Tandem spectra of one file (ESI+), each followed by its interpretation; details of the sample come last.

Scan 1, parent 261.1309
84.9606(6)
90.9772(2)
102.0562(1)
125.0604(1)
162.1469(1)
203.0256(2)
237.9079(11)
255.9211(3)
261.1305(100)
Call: The ion is C10H22NaO6+. Another ion of the same compound would help confirm this. It comes off at 0.9 min.

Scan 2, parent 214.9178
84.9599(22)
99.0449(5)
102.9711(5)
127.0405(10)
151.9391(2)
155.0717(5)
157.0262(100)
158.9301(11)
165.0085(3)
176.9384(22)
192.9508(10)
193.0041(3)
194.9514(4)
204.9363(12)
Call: Likely inorganic or metal-containing ion. (p = 0.80). It comes off at 1.2 min.

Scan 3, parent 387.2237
77.9075(6)
86.0966(50) = C5H12N+
88.0757(100) = C4H10NO+
132.1036(36)
143.1189(8) = C7H15N2O+
171.1149(12)
189.1265(43)
199.1104(7)
222.2711(7)
232.9320(8)
272.1656(9)
274.1425(12) = C14H18N4O2+•
277.0910(8)
290.1748(40)
Call: Ion formula probably C17H31N4O6+. (p = 0.61). It comes off at 1.3 min.
Candidates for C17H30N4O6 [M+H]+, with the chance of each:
CCC(C)C(NC(=O)CNC(=O)C(NC(=O)C1CCCN1)C(C)O)C(=O)O (in silico) (0.06)
CC(C)CC(NC(=O)CNC(=O)C(NC(=O)C1CCCN1)C(C)O)C(=O)O (in silico) (0.05)
none of these (0.89)

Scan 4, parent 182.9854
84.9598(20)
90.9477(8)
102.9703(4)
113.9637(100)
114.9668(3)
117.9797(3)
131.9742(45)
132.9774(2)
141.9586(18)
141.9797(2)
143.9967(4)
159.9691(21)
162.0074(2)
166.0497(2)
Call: Likely inorganic or metal-containing ion. (p = 0.80). It comes off at 1.0 min.

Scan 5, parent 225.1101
84.9599(11)
89.0597(48) = C4H9O2+ (C6H9NaO2 lost)
90.9766(11)
103.0753(98) = C5H11O2+ (C5H7NaO2 lost)
133.0858(27) = C6H13O3+ (C4H5NaO lost)
147.1015(13) = C7H15O3+ (C3H3NaO lost)
162.0095(9)
165.0440(11)
165.0569(10)
184.9720(8)
207.1024(8)
208.0634(8)
209.1384(56)
225.1100(100) = C10H18NaO4+ (precursor)
Call: Ion formula probably C10H18NaO4+. This scan alone may not settle the call. (p = 0.77). It comes off at 1.4 min.
Candidates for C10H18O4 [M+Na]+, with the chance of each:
Sebacic acid, O=C(O)CCCCCCCCC(=O)O (0.22)
COC(=O)CCCCCCCC(=O)O (0.04)
none of these (0.74)

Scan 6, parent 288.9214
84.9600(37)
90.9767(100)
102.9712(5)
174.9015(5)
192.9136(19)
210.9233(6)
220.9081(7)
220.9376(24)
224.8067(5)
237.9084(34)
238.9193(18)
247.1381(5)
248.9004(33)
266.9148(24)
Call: Likely inorganic or metal-containing ion. (p = 0.80). It comes off at 1.3 min.

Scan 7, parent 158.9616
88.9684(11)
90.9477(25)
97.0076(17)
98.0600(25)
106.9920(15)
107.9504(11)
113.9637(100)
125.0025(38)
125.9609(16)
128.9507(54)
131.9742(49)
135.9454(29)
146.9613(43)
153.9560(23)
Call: Likely inorganic or metal-containing ion. (p = 0.80). It comes off at 0.9 min.

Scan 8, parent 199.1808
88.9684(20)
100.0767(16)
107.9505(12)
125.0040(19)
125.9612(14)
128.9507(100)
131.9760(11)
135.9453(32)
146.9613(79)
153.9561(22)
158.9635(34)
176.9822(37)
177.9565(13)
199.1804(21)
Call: Ion formula probably C11H23N2O+. This spectrum alone may not be enough to confirm it. Much of the strong signal is not assigned to this ion. It comes off at 1.3 min.

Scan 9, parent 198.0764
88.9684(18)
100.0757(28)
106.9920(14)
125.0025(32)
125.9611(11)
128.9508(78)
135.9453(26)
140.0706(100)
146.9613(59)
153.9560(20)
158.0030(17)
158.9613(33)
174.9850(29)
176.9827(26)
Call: Ion formula probably C9H12NO4+. This scan alone may not settle the call. Much of the strong signal is not assigned to this ion. It comes off at 1.3 min.

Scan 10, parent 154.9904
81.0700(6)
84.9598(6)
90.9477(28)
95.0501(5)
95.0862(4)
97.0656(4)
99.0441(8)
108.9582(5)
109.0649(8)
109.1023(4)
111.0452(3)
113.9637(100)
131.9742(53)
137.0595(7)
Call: Probably not a sample metabolite as such: iron adduct ion, FeC4H7N2O+. (p = 0.92). It comes off at 1.3 min.

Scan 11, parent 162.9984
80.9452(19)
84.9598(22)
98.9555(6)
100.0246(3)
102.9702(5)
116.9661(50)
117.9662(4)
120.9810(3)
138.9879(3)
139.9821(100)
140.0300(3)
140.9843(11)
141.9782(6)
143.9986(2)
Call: Likely inorganic or metal-containing ion. (p = 0.80). It comes off at 1.0 min.

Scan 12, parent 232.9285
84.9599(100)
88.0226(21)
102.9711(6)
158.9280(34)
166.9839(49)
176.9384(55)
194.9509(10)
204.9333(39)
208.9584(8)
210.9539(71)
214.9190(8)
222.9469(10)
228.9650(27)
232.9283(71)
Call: Likely inorganic or metal-containing ion. (p = 0.80). It comes off at 1.1 min.

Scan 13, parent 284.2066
84.9602(5)
89.0597(69) = C4H9O2+ (C8H21NO4 lost)
103.0766(4)
104.1434(4)
133.0859(78) = C6H13O3+ (C6H17NO3 lost)
134.0910(4)
149.0705(3)
177.1139(6)
207.0676(4)
239.1490(100) = C10H23O6+ (C2H7N lost)
240.1558(16)
262.9307(7)
Call: Tentatively 3,6,9,12,15-Pentaoxaheptadecan-1-ol, CCOCCOCCOCCOCCOCCO (C12H26O6, [M+NH4]+). (p = 0.54). It comes off at 0.9 min.
Candidates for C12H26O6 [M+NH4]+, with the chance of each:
3,6,9,12,15-Pentaoxaheptadecan-1-ol, CCOCCOCCOCCOCCOCCO (0.54)
none of these (0.46)

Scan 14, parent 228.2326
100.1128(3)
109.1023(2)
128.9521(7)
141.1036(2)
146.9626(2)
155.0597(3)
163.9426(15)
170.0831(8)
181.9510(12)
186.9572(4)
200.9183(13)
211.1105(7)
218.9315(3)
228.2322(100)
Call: Likely inorganic or metal-containing ion. (p = 0.80). It comes off at 1.2 min.

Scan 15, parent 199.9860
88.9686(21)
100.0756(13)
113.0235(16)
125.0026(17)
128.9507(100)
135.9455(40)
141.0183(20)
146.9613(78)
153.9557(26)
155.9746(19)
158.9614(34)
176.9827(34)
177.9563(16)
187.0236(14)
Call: Likely inorganic or metal-containing ion. (p = 0.80). It comes off at 1.4 min.

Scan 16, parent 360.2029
102.0913(100) = C5H12NO+
123.1172(25) = C9H15+
159.0296(3)
160.0411(3)
178.9357(3)
186.9001(3)
206.9310(5)
295.2540(4)
338.9161(7)
360.2014(41) = C17H30NO7+ (precursor)
Call: C17H30NO7+; most likely C17H29NO7 as [M+H]+. No structure assigned. (p = 0.89). It comes off at 1.3 min.
Candidates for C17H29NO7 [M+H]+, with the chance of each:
CC1(C)CC(OC(=O)CC(CC(=O)O)C(=O)O)CC(C)(C)N1CCO (in silico) (0.13)
none of these (0.87)

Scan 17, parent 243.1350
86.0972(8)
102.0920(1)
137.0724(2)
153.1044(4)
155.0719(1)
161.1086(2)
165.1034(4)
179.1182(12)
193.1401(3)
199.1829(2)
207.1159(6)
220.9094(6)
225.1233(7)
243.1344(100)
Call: Ion formula probably C11H19N2O4+. This scan alone may not settle the call. It comes off at 1.1 min.

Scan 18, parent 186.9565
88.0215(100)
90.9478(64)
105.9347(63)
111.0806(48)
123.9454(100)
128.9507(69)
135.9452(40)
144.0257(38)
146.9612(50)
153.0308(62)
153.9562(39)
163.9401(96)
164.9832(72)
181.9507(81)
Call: Likely inorganic or metal-containing ion. (p = 0.80). It comes off at 1.0 min.

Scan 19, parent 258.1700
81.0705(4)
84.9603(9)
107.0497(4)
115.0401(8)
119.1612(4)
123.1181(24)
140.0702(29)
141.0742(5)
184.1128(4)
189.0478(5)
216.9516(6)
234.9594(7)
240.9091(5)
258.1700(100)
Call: The ion is C13H24NO4+. This scan alone may not settle the call. It comes off at 0.9 min.

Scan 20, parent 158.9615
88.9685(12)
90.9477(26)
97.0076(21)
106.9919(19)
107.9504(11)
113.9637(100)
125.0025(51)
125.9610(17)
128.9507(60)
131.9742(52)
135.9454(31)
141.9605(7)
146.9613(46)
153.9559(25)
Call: Likely inorganic or metal-containing ion. (p = 0.80). It comes off at 1.3 min.

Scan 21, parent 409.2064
140.0696(1)
181.0617(1)
191.0439(3)
234.0869(1)
252.0995(4)
296.1211(32) = C11H19N3NaO5+ (C6H11NO lost)
297.1289(3)
365.1830(2)
409.2057(100) = C17H30N4NaO6+ (precursor)
Call: Ion formula probably C17H30N4NaO6+. (p = 0.83). It comes off at 1.3 min.

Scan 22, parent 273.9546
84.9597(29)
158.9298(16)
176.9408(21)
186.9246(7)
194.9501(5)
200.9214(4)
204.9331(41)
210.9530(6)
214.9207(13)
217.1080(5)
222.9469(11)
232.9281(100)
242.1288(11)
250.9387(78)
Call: Likely inorganic or metal-containing ion. (p = 0.80). It comes off at 1.0 min.

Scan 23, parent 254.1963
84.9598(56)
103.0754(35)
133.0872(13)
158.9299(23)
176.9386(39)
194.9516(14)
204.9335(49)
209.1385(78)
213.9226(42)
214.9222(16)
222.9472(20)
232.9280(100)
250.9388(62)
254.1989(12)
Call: Ion formula probably C11H28NO5+. This scan alone may not settle the call. Much of the strong signal is not assigned to this ion. It comes off at 1.3 min.

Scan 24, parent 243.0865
95.0497(9) = C6H7O+ (C5H8O5 lost)
102.0923(22)
137.0609(16)
140.0470(62) = C7H8O3+•
155.0703(100) = C8H11O3+ (C3H4O3 lost)
165.0567(18)
181.0498(59) = C9H9O4+ (C2H6O2 lost)
193.0494(31) = C10H9O4+ (CH6O2 lost)
193.1413(25)
195.0673(10)
207.0650(32) = C11H11O4+ (2 H2O lost)
220.9089(21)
225.0789(25)
243.0888(10) = C11H15O6+ (precursor)
Call: Tentatively 2,3-dihydroxy-1-(4-hydroxy-3,5-dimethoxyphenyl)propan-1-one, COc1cc(C(=O)C(O)CO)cc(OC)c1O (C11H14O6, [M+H]+). This scan alone may not settle the call. (p = 0.51). It comes off at 1.3 min.
Candidates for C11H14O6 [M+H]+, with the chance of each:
2,3-dihydroxy-1-(4-hydroxy-3,5-dimethoxyphenyl)propan-1-one, COc1cc(C(=O)C(O)CO)cc(OC)c1O (0.51)
methyl 2-hydroxy-2-(4-hydroxy-3,5-dimethoxyphenyl)acetate, COC(=O)C(O)c1cc(OC)c(O)c(OC)c1 (0.03)
syringylglycerol, COc1cc(C(=O)OCCO)cc(OC)c1O (0.03)
none of these (0.43)

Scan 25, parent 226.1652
84.9597(8)
89.0597(51) = C4H9O2+ (C5H15NO3 lost)
90.9768(8)
100.1120(9)
103.0754(100) = C5H11O2+ (piece *CCOCCOC)
133.0859(33) = C6H13O3+ (C3H11NO2 lost)
147.1016(11) = C7H15O3+ (piece *CCOCCOCCOC)
162.0094(7)
163.9404(13)
170.0809(11)
181.9518(9)
208.0632(7)
209.1387(52) = C9H21O5+ (NH3 lost)
210.1455(6)
Call: Likely COCCOCCOCCOCCO (C9H20O5, [M+NH4]+). Likely class: Organooxygen compounds. (p = 0.80). It comes off at 1.3 min.
Candidates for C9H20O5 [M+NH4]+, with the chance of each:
COCCOCCOCCOCCO (0.80)
none of these (0.20)

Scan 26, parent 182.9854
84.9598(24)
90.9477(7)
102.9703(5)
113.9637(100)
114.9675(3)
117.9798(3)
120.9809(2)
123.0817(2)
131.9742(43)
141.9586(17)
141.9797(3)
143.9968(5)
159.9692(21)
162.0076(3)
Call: Likely inorganic or metal-containing ion. (p = 0.80). It comes off at 1.3 min.

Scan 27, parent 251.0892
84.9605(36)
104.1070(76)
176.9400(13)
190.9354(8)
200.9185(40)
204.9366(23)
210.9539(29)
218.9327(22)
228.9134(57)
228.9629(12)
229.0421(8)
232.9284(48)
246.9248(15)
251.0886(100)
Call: Ion formula probably C11H16NaO5+. Another ion of the same compound would help confirm this. Much of the strong signal is not assigned to this ion. It comes off at 1.3 min.

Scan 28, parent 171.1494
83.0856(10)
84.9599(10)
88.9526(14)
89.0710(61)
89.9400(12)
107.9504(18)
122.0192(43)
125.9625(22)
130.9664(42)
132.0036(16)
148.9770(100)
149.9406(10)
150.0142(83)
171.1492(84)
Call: Ion formula probably C9H19N2O+. This scan alone may not settle the call. Much of the strong signal is not assigned to this ion. It comes off at 1.3 min.

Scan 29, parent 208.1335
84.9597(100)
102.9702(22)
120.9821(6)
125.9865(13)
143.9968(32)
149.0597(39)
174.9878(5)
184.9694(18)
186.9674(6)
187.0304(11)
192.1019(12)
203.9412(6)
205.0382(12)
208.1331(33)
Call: Ion formula probably C12H18NO2+. Much of the strong signal is not assigned to this ion. It comes off at 0.9 min.

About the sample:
Organism: Zea mays with Bacillus subtilis
Mass spectrometer: Q-Exactive
Preparation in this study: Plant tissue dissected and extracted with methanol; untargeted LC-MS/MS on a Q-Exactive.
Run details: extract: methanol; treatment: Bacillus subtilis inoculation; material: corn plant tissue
Title: Corn-Bacillus Interaction V
Repository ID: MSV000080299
